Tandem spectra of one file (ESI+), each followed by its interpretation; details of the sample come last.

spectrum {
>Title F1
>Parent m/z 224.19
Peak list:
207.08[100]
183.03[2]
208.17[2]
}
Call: Ion formula probably C10H26NO4+. This ion alone may not settle the call. tR 25.1 min. Energy setting: 35.

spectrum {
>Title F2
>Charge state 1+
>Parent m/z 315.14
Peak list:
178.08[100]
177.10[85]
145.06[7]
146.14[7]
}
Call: Likely feruloyltyramine, COc1cc(C=CC(=O)NCCc2ccc(O)cc2)ccc1O or a close isomer (C18H19NO4, [M+H]+). The selected precursor is its M+1 isotope peak. Estimated probability 0.72. tR 26.3 min. Energy setting: 35.

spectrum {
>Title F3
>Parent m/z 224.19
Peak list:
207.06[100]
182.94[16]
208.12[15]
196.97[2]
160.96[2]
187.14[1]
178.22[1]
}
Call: Reads as siloxane background ion. This scan alone may not settle the call. Estimated probability 0.93. tR 25.3 min. Energy setting: 35.

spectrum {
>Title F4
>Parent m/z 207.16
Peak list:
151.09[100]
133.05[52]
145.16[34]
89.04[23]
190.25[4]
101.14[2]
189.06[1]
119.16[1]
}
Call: Ion formula probably C10H23O4+. This scan alone may not settle the call. tR 25.1 min. Energy setting: 35.

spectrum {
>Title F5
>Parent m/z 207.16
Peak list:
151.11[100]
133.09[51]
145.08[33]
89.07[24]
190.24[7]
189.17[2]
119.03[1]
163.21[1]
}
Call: C10H23O4+; most likely C10H22O4 as [M+H]+. No structure assigned. tR 25.2 min. Energy setting: 35.

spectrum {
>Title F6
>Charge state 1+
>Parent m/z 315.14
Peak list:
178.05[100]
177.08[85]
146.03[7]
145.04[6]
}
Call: [M+H]+ of C18H19NO4; a weak lead is feruloyltyramine, COc1cc(C=CC(=O)NCCc2ccc(O)cc2)ccc1O or something close to it. The selected precursor is its M+1 isotope peak. Estimated probability 0.67. tR 26.2 min. Energy setting: 35.

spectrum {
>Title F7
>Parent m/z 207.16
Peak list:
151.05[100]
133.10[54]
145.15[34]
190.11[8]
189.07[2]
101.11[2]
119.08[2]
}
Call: Ion formula probably C10H23O4+. This scan alone may not settle the call. tR 25.3 min. Energy setting: 35.

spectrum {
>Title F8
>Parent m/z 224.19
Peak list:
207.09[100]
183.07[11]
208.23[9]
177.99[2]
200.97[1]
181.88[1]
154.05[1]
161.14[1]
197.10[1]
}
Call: Ion formula probably C10H26NO4+. This ion alone may not settle the call. tR 25.2 min. Energy setting: 35.

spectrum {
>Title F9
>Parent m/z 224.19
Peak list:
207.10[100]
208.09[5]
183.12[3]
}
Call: Ion formula probably C10H26NO4+. This ion alone may not settle the call. tR 25.2 min. Energy setting: 35.

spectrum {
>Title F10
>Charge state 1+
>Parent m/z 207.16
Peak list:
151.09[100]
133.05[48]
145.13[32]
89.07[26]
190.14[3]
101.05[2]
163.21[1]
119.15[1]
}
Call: Ion formula probably C10H23O4+. This scan alone may not settle the call. tR 25.0 min. Energy setting: 35.

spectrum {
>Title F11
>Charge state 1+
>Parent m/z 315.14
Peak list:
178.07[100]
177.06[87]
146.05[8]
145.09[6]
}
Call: Ion formula probably C18H20NO4+. The selected precursor is its M+1 isotope peak. tR 26.2 min. Energy setting: 35.

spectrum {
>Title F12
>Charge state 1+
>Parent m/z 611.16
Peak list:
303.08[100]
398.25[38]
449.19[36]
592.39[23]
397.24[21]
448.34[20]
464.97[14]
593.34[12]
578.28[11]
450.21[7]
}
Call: Ion formula probably C27H31O16+. This scan alone may not settle the call. tR 20.2 min. Energy setting: 35.

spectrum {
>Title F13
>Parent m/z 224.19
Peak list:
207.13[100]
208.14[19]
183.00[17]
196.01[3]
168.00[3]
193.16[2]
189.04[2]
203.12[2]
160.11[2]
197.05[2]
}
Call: Reads as siloxane background ion. This scan alone may not settle the call. Estimated probability 0.93. tR 25.5 min. Energy setting: 35.

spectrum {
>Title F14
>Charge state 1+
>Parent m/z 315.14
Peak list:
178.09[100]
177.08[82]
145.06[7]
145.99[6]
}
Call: Ion formula probably C18H20NO4+. The selected precursor is its M+1 isotope peak. tR 26.1 min. Energy setting: 35.

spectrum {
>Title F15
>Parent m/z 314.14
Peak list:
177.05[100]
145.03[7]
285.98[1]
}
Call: Ion formula probably C18H20NO4+. This scan alone may not settle the call. Estimated probability 0.84. tR 25.6 min. Energy setting: 35.

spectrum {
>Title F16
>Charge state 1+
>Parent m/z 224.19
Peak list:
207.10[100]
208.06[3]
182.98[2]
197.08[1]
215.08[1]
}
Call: Reads as siloxane background ion. This scan alone may not settle the call. Estimated probability 0.93. tR 25.1 min. Energy setting: 35.

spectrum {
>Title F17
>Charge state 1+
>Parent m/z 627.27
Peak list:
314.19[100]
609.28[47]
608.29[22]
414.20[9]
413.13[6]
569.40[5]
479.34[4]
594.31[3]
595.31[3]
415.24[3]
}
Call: Likely feruloyltyramine, COc1cc(C=CC(=O)NCCc2ccc(O)cc2)ccc1O or a close isomer (C18H19NO4, [2M+H]+). This ion alone may not settle the call. Estimated probability 0.72. tR 26.2 min. Energy setting: 35.

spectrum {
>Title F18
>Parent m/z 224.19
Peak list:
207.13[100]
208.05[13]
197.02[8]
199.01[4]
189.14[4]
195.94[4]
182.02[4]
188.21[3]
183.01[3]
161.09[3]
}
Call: Reads as siloxane background ion. This scan alone may not settle the call. Estimated probability 0.93. tR 25.3 min. Energy setting: 35.

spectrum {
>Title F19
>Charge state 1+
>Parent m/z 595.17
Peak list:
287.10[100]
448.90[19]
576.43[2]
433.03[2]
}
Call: The ion is C27H31O15+. Class: Flavonoids. This scan alone may not settle the call. Estimated probability 0.92. tR 21.1 min. Energy setting: 35.

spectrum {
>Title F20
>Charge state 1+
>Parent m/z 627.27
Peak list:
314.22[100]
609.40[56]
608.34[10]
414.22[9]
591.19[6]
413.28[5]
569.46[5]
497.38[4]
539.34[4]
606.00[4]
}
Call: Likely feruloyltyramine, COc1cc(C=CC(=O)NCCc2ccc(O)cc2)ccc1O or a close isomer (C18H19NO4, [2M+H]+). This ion alone may not settle the call. Estimated probability 0.74. tR 26.2 min. Energy setting: 35.

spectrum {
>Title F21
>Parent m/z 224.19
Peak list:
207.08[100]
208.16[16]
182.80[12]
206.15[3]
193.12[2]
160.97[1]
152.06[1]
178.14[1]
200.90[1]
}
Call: Ion formula probably C10H26NO4+. This ion alone may not settle the call. tR 25.2 min. Energy setting: 35.

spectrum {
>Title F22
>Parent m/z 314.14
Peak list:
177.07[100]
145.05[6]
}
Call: Ion formula probably C18H20NO4+. This scan alone may not settle the call. Estimated probability 0.84. tR 25.5 min. Energy setting: 35.

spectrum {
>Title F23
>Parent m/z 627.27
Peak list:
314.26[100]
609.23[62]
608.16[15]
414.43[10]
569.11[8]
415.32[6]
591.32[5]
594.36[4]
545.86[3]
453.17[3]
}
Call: Ion formula probably C36H39N2O8+. This ion alone may not settle the call. tR 26.1 min. Energy setting: 35.

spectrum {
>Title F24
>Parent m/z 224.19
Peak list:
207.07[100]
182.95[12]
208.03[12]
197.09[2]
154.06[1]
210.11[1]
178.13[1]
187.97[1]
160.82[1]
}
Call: Ion formula probably C10H26NO4+. This ion alone may not settle the call. tR 25.2 min. Energy setting: 35.

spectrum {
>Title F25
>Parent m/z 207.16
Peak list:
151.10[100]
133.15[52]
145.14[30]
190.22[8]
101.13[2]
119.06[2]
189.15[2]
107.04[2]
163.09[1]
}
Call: Ion formula probably C10H23O4+. This scan alone may not settle the call. tR 25.2 min. Energy setting: 35.

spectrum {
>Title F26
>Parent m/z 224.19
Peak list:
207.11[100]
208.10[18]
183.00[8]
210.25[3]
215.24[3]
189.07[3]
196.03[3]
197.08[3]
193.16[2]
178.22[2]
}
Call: Reads as siloxane background ion. This scan alone may not settle the call. Estimated probability 0.93. tR 25.4 min. Energy setting: 35.

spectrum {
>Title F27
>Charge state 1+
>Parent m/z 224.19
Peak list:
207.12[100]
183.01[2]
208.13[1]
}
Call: Reads as siloxane background ion. This scan alone may not settle the call. Estimated probability 0.93. tR 25.1 min. Energy setting: 35.

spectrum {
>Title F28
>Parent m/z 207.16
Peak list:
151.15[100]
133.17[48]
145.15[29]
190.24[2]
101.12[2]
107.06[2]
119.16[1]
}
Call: Ion formula probably C10H23O4+. This scan alone may not settle the call. tR 25.1 min. Energy setting: 35.

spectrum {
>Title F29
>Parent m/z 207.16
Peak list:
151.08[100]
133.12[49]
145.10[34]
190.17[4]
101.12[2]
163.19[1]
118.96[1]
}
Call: Ion formula probably C10H23O4+. This scan alone may not settle the call. tR 25.1 min. Energy setting: 35.

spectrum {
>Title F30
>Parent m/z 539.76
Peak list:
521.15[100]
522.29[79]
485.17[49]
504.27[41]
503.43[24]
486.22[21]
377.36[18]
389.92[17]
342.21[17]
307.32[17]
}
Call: Reads as multiply charged ion. This ion alone may not settle the call. Estimated probability 0.90. tR 20.5 min. Energy setting: 35.

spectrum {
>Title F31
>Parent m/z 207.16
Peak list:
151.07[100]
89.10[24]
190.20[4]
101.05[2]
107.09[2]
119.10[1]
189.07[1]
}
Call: Ion formula probably C10H23O4+. This scan alone may not settle the call. tR 25.2 min. Energy setting: 35.

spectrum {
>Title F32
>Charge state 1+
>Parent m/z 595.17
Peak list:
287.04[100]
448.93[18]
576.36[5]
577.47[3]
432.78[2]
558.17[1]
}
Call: The ion is C27H31O15+. This scan alone may not settle the call. tR 21.2 min. Energy setting: 35.

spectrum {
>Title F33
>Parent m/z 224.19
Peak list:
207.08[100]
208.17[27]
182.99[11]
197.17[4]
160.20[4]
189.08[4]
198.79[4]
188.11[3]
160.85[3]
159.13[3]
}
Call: Reads as siloxane background ion. This scan alone may not settle the call. Estimated probability 0.93. tR 25.4 min. Energy setting: 35.

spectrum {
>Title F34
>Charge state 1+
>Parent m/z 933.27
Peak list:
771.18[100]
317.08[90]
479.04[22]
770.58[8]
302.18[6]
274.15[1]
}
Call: [M]+ of C43H49O23; a weak lead is Petunidin-3-coumaroyl rutinoside-5-glucoside, COc1cc(-c2[o+]c3cc(O)cc(OC4OC(CO)C(O)C(O)C4O)c3cc2OC2OC(COC3OC(C)C(OC(=O)C=Cc4ccc(O)cc4)C(O)C3O)C(O)C(O)C2O)cc(O)c1O or something close to it. This scan alone may not settle the call. Estimated probability 0.67. tR 19.4 min. Energy setting: 35.
Structure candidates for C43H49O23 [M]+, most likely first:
- 17% Petunidin-3-coumaroyl rutinoside-5-glucoside, COc1cc(-c2[o+]c3cc(O)cc(OC4OC(CO)C(O)C(O)C4O)c3cc2OC2OC(COC3OC(C)C(OC(=O)C=Cc4ccc(O)cc4)C(O)C3O)C(O)C(O)C2O)cc(O)c1O
- 83% not listed

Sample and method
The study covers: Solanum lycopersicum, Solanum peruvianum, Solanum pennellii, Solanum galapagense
Acquired on: LTQ-FT (Thermo Fisher Scientific)
Run details: tissue: fruit; organism: Solanum peruvianum; cultivar: LA0372
Project: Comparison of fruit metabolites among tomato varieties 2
